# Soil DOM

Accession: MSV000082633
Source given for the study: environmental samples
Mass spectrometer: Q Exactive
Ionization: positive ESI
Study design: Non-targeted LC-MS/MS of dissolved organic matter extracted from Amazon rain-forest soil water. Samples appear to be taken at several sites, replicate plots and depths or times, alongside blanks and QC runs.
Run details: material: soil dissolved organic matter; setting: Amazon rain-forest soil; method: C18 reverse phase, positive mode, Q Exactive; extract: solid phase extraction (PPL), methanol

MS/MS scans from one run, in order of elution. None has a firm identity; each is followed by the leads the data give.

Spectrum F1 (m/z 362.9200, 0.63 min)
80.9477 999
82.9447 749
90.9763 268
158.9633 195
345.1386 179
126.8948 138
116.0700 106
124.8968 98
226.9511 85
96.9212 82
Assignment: Reads as inorganic or metal-containing ion. (p = 0.65)

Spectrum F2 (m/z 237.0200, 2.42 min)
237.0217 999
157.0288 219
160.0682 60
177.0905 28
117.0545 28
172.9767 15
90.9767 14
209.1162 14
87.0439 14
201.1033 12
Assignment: Unknown.

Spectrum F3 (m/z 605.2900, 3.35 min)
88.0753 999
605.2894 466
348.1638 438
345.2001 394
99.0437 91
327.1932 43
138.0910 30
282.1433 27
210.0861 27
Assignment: Fragments with one fitting formula: 99.0437 C5H7O2+, 88.0753 C4H10NO+.
